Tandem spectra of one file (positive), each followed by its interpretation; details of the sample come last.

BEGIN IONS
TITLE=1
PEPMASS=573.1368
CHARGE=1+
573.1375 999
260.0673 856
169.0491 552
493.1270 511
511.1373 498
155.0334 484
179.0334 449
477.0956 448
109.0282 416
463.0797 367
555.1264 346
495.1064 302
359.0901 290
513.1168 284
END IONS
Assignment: Likely Xanthoquinodin A1, COC(=O)C12Oc3cc4c(c(O)c3C(O)=C1C(=O)CCC2O)C1C=CC2(C4)C(=O)c3cc(C)cc(O)c3C(O)=C2C1=O or a close isomer (C31H24O11, [M+H]+). Confidence 0.83. Elutes at 8.0 min.
Peak formulas, by exact mass: 109.0282 C6H5O2+ | 155.0334 C7H7O4+ | 169.0491 C8H9O4+ | 179.0334 C9H7O4+ | 260.0673 C14H12O5+• | 359.0901 C22H15O5+ | 463.0797 C28H15O7+ | 477.0956 C29H17O7+ (C2H8O4 lost) | 493.1270 C30H21O7+ (CH4O4 lost) | 495.1064 C29H19O8+ (C2H6O3 lost) | 511.1373 C30H23O8+ (CH2O3 lost) | 513.1168 C29H21O9+ (C2H4O2 lost) | 555.1264 C31H23O10+ (H2O lost) | 573.1375 C31H25O11+ precursor
Chance of each structure for C31H24O11 [M+H]+: Xanthoquinodin A1, COC(=O)C12Oc3cc4c(c(O)c3C(O)=C1C(=O)CCC2O)C1C=CC2(C4)C(=O)c3cc(C)cc(O)c3C(O)=C2C1=O, p=0.32 | Xanthoquinodin B9, COC(=O)C12Oc3c(c(O)cc4c3C3C=CC5(C4)C(=O)c4cc(C)cc(O)c4C(O)=C5C3=O)C(O)=C1C(=O)CCC2O, p=0.05 | none of these, p=0.63

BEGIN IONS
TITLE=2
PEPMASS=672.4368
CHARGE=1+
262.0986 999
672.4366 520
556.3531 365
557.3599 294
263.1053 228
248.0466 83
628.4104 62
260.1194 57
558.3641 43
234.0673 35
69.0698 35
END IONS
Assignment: Candidate ion formulas, none certain: C39H63NO6P+, score 0.40. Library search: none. Elutes at 8.0 min.

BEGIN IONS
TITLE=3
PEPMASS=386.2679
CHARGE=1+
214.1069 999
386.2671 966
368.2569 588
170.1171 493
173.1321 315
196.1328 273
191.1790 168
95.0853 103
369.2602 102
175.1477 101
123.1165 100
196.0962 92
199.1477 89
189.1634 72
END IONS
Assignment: Likely formula C24H35NO3 ([M+H]+, ion C24H36NO3+). Confidence 0.91. Elutes at 8.1 min.
Peak formulas, by exact mass: 95.0853 C7H11+ | 123.1165 C9H15+ | 170.1171 C9H16NO2+ | 173.1321 C13H17+ | 175.1477 C13H19+ | 189.1634 C14H21+ | 191.1790 C14H23+ | 196.0962 C10H14NO3+ | 196.1328 C11H18NO2+ | 199.1477 C15H19+ | 368.2569 C24H34NO2+ (H2O lost) | 386.2671 C24H36NO3+ precursor

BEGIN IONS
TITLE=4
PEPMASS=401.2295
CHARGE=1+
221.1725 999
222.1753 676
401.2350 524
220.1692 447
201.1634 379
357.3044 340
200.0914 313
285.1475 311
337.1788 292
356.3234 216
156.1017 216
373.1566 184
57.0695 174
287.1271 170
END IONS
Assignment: Small ions: 156.1017 C8H14NO2+, 57.0695 C4H9+. No formula scored well. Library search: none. Elutes at 8.1 min.

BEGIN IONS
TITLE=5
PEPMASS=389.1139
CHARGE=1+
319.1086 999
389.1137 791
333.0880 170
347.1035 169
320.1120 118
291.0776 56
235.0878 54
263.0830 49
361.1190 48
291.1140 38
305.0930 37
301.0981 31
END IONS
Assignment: Reads as metal adduct ion. Confidence 0.74. Elutes at 8.1 min.

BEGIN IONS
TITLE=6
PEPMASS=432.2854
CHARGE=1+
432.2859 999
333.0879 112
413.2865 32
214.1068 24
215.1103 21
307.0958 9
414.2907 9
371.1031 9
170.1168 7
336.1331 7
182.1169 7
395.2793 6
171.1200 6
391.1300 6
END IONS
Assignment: Ion formula C27H39NNaO2+; adduct and structure open. Another ion of the same compound would help confirm this. Elutes at 8.1 min.

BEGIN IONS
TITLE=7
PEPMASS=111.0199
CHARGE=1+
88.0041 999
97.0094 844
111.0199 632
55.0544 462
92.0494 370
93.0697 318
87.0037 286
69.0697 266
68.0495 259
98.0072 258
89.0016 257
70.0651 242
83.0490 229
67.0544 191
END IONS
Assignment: No formula scored well. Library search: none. Elutes at 8.2 min.

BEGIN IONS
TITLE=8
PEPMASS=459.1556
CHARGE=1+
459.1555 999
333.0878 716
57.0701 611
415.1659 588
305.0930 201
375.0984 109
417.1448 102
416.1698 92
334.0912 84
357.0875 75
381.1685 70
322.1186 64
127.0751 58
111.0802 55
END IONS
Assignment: Precursor loses C2H2O to 417.1448, CO2 to 415.1659. Candidate ion formulas, none certain: C24H28O7P+, score 0.86. If right, neutral C24H27O7P, [M+H]+. If C24H28O7P+: peaks explained: 417.1448 C22H26O6P+, 415.1659 C23H28O5P+, 375.0984 C19H20O6P+, 357.0875 C19H18O5P+, 333.0878 C17H18O5P+, 305.0930 C16H18O4P+, 127.0751 C7H11O2+, 111.0802 C7H11O+, 57.0701 C4H9+. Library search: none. Elutes at 8.2 min.

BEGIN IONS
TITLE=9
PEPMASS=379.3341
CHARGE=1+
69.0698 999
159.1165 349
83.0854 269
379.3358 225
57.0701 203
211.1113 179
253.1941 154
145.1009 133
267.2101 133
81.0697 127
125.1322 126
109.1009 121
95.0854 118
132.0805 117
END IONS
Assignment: Ion formula probably C28H43+. Confidence 0.69. Elutes at 8.2 min.
Peak formulas, by exact mass: 57.0701 C4H9+ | 69.0698 C5H9+ | 81.0697 C6H9+ | 83.0854 C6H11+ | 95.0854 C7H11+ | 109.1009 C8H13+ | 125.1322 C9H17+ | 145.1009 C11H13+ | 159.1165 C12H15+ | 253.1941 C19H25+ | 267.2101 C20H27+ | 379.3358 C28H43+ precursor
Chance of each structure for C28H44O [M+H-H2O]+: Ergosterol, CC(C)C(C)C=CC(C)C1CCC2C3=CC=C4CC(O)CCC4(C)C3CCC21C, p=0.13 | Vitamin D2, C=C1CCC(O)CC1=CC=C1CCCC2(C)C1CCC2C(C)C=CC(C)C(C)C, p=0.04 | none of these, p=0.83

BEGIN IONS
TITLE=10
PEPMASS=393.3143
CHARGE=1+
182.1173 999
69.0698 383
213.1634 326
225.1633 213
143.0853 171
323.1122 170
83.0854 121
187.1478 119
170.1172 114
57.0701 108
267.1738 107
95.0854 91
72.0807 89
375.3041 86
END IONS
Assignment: Ion formula C28H41O+; adduct and structure open. A better scan would help confirm this. Confidence 0.93. Elutes at 8.3 min.
Peak formulas, by exact mass: 57.0701 C4H9+ | 69.0698 C5H9+ | 83.0854 C6H11+ | 95.0854 C7H11+ | 143.0853 C11H11+ | 187.1478 C14H19+ | 213.1634 C16H21+ | 225.1633 C17H21+ | 267.1738 C19H23O+ | 375.3041 C28H39+ (H2O lost)

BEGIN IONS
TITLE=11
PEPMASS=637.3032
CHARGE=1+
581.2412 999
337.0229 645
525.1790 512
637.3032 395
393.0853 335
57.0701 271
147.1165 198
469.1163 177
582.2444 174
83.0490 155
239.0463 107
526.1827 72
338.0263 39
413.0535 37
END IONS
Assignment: Ion formula probably C33H51O8P2+. Confidence 0.58. Elutes at 8.3 min.
Peak formulas, by exact mass: 57.0701 C4H9+ | 83.0490 C5H7O+ | 147.1165 C11H15+ | 239.0463 C11H12O4P+ | 337.0229 C11H15O8P2+ | 393.0853 C15H23O8P2+ | 469.1163 C21H27O8P2+ | 525.1790 C25H35O8P2+ | 581.2412 C29H43O8P2+ (C4H8 lost) | 637.3032 C33H51O8P2+ precursor

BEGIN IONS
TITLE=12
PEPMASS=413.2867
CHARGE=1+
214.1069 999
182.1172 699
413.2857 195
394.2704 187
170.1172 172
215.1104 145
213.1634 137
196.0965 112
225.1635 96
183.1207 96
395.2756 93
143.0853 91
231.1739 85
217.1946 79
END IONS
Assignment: Ion formula probably C26H38NO3+. What was isolated is the M+1 isotope of that ion. Elutes at 8.3 min.

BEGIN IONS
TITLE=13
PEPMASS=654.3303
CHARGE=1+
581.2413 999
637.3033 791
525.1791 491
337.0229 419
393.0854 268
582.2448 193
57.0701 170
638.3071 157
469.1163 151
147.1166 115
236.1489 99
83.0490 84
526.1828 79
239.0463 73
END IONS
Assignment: [M+NH4]+ of C33H50O8P2; best candidate, uncertain: CC(C)(C)c1ccc(OP2(=O)OCC3(CO2)COP(=O)(Oc2ccc(C(C)(C)C)cc2C(C)(C)C)OC3)c(C(C)(C)C)c1. Class: Organic phosphoric acids and derivatives. Confidence 0.64. Elutes at 8.3 min.
Peak formulas, by exact mass: 57.0701 C4H9+ | 83.0490 C5H7O+ | 147.1166 C11H15+ | 236.1489 C10H22NO5+ | 239.0463 C11H12O4P+ | 337.0229 C11H15O8P2+ | 393.0854 C15H23O8P2+ | 469.1163 C21H27O8P2+ | 525.1791 C25H35O8P2+ | 581.2413 C29H43O8P2+ (C4H11N lost) | 637.3033 C33H51O8P2+ (NH3 lost)
Chance of each structure for C33H50O8P2 [M+NH4]+: CC(C)(C)c1ccc(OP2(=O)OCC3(CO2)COP(=O)(Oc2ccc(C(C)(C)C)cc2C(C)(C)C)OC3)c(C(C)(C)C)c1, p=0.64 | none of these, p=0.36

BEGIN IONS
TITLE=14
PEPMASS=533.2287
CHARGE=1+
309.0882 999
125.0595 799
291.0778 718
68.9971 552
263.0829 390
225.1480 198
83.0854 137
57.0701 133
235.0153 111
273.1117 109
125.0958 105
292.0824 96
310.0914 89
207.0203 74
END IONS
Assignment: Small ions: 125.0958 C8H13O+, 125.0595 C7H9O2+, 83.0854 C6H11+, 57.0701 C4H9+. No formula scored well. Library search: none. Elutes at 8.3 min.

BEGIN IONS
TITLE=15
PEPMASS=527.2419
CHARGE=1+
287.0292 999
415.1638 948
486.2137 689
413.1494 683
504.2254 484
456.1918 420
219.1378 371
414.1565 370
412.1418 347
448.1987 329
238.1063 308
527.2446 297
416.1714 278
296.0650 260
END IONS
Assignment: No formula scored well. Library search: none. Elutes at 8.3 min.

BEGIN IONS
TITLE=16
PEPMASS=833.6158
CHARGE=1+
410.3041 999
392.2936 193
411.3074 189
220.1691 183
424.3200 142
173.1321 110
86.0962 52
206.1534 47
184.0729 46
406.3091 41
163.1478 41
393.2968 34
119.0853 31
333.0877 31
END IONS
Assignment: Small ions: 173.1321 C13H17+, 86.0962 C5H12N+. No formula scored well. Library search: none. Elutes at 8.3 min.

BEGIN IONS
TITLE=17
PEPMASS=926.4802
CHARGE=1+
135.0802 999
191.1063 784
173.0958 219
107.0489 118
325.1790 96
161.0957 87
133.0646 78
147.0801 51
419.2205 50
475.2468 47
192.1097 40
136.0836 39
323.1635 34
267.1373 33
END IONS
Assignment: [M+NH4]+ of C57H64O10; best candidate, uncertain: CC(C)(c1ccc(OCC(O)COc2ccc(C(C)(C)c3ccc(OCC4CO4)cc3)cc2)cc1)c1ccc(OCC(O)COc2ccc(C(C)(C)c3ccc(OCC4CO4)cc3)cc2)cc1. Class: Benzene and substituted derivatives. Confidence 0.65. Elutes at 8.3 min.
Peak formulas, by exact mass: 107.0489 C7H7O+ | 133.0646 C9H9O+ | 135.0802 C9H11O+ | 147.0801 C10H11O+ | 161.0957 C11H13O+ | 173.0958 C12H13O+ | 191.1063 C12H15O2+ | 325.1790 C21H25O3+ | 419.2205 C27H31O4+ | 475.2468 C30H35O5+
Chance of each structure for C57H64O10 [M+NH4]+: CC(C)(c1ccc(OCC(O)COc2ccc(C(C)(C)c3ccc(OCC4CO4)cc3)cc2)cc1)c1ccc(OCC(O)COc2ccc(C(C)(C)c3ccc(OCC4CO4)cc3)cc2)cc1, p=0.65 | none of these, p=0.35

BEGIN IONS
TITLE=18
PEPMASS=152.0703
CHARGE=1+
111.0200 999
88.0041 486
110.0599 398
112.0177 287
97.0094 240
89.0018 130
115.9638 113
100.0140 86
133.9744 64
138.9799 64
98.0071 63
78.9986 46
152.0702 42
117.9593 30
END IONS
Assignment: Ion formula probably C8H10NO2+. Some main peaks are unassigned, so the spectrum may be mixed. Elutes at 8.4 min.

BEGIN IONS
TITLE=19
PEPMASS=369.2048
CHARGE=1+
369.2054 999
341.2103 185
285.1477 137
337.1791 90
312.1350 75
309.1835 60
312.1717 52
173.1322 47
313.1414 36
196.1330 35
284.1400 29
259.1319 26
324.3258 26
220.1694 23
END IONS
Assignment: Ion formula probably C23H29O4+. Another ion of the same compound would help confirm this. Confidence 0.66. Elutes at 8.4 min.
Peak formulas, by exact mass: 173.1322 C13H17+ | 259.1319 C16H19O3+ | 284.1400 C18H20O3+• | 285.1477 C18H21O3+ (C5H8O lost) | 309.1835 C21H25O2+ (C2H4O2 lost) | 312.1350 C19H20O4+• | 312.1717 C20H24O3+• | 313.1414 C19H21O4+ (C4H8 lost) | 337.1791 C22H25O3+ (CH4O lost) | 341.2103 C22H29O3+ (CO lost) | 369.2054 C23H29O4+ precursor

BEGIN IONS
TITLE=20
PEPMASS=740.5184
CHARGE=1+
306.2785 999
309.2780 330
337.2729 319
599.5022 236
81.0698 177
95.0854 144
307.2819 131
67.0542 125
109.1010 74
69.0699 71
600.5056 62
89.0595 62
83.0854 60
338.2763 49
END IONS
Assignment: Likely formula C41H74NO8P ([M+H]+, ion C41H75NO8P+). Class: Glycerophospholipids. A better scan would help confirm this. Confidence 0.90. Elutes at 8.4 min.
Peak formulas, by exact mass: 67.0542 C5H7+ | 69.0699 C5H9+ | 81.0698 C6H9+ | 83.0854 C6H11+ | 95.0854 C7H11+ | 109.1010 C8H13+ | 306.2785 C20H36NO+ | 309.2780 C20H37O2+ | 337.2729 C21H37O3+ | 599.5022 C39H67O4+

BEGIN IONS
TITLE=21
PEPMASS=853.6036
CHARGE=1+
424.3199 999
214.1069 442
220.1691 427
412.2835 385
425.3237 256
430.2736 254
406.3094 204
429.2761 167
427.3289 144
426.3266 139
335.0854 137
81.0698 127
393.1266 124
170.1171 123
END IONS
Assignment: Small ions: 170.1171 C9H16NO2+, 81.0698 C6H9+. No formula scored well. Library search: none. Elutes at 8.4 min.

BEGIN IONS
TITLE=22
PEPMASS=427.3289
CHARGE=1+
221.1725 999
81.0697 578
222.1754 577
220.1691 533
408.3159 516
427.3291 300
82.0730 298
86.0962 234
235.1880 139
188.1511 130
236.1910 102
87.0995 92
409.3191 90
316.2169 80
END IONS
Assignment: Small ions: 86.0962 C5H12N+, 81.0697 C6H9+. Possible markers: 86.0962 (leucine or isoleucine immonium). No formula scored well. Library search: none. Elutes at 8.5 min.

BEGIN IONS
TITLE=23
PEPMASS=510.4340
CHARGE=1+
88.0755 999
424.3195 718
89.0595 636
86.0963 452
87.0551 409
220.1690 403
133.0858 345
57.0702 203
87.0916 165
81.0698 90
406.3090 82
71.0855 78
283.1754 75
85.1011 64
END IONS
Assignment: Ion formula probably C27H60NO7+. A better scan would help confirm this. Confidence 0.87. Elutes at 8.5 min.
Peak formulas, by exact mass: 57.0702 C4H9+ | 71.0855 C5H11+ | 81.0698 C6H9+ | 85.1011 C6H13+ | 220.1690 C14H22NO+ | 283.1754 C12H27O7+

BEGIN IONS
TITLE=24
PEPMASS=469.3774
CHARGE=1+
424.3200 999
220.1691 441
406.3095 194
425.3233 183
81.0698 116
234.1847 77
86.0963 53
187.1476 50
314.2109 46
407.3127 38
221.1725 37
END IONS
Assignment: Likely formula C30H48N2O2 ([M+H]+, ion C30H49N2O2+). Confidence 0.76. Elutes at 8.6 min.
Peak formulas, by exact mass: 81.0698 C6H9+ | 86.0963 C5H12N+ | 187.1476 C14H19+ | 220.1691 C14H22NO+ | 234.1847 C15H24NO+ | 314.2109 C20H28NO2+ | 406.3095 C28H40NO+ (C2H9NO lost) | 424.3200 C28H42NO2+ (C2H7N lost)

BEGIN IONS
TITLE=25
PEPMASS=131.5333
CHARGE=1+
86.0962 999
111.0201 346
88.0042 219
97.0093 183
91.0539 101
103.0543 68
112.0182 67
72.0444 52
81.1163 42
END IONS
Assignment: No formula scored well. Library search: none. Elutes at 8.6 min.

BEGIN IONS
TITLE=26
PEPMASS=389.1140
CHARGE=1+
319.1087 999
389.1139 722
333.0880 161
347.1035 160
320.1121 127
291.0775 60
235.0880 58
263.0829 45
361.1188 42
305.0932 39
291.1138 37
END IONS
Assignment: Reads as metal adduct ion. Confidence 0.74. Elutes at 8.7 min.

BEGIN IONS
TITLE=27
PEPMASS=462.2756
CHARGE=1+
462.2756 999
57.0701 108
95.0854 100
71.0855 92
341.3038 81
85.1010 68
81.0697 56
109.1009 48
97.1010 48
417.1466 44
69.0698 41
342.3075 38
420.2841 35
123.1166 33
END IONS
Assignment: Likely formula C28H41NO2 ([M+K]+, ion C28H41KNO2+). Another ion of the same compound would help confirm this. Confidence 0.73. Elutes at 8.7 min.
Peak formulas, by exact mass: 57.0701 C4H9+ | 69.0698 C5H9+ | 71.0855 C5H11+ | 81.0697 C6H9+ | 85.1010 C6H13+ | 95.0854 C7H11+ | 97.1010 C7H13+ | 109.1009 C8H13+ | 123.1166 C9H15+ | 462.2756 C28H41KNO2+ precursor

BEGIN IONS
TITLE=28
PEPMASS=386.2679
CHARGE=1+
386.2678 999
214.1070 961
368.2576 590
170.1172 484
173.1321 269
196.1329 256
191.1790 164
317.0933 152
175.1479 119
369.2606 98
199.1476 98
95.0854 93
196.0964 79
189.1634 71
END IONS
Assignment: Likely formula C24H35NO3 ([M+H]+, ion C24H36NO3+). Confidence 0.91. Elutes at 8.7 min.
Peak formulas, by exact mass: 95.0854 C7H11+ | 170.1172 C9H16NO2+ | 173.1321 C13H17+ | 175.1479 C13H19+ | 189.1634 C14H21+ | 191.1790 C14H23+ | 196.0964 C10H14NO3+ | 196.1329 C11H18NO2+ | 199.1476 C15H19+ | 368.2576 C24H34NO2+ (H2O lost) | 386.2678 C24H36NO3+ precursor

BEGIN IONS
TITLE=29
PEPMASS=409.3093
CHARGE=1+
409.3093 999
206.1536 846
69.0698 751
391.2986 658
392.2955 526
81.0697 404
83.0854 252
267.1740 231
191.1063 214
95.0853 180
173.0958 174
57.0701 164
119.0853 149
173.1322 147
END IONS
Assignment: Ion formula C28H41O2+; adduct and structure open. Confidence 0.96. Elutes at 8.7 min.
Peak formulas, by exact mass: 57.0701 C4H9+ | 69.0698 C5H9+ | 81.0697 C6H9+ | 83.0854 C6H11+ | 95.0853 C7H11+ | 119.0853 C9H11+ | 173.0958 C12H13O+ | 173.1322 C13H17+ | 191.1063 C12H15O2+ | 267.1740 C19H23O+ | 391.2986 C28H39O+ (H2O lost) | 409.3093 C28H41O2+ precursor

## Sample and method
Organism: Alternaria
Instrument: Q Exactive
This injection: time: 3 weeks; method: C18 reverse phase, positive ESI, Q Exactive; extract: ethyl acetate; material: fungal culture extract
Project: Chemical and Genetic Fungal Diversity
Repository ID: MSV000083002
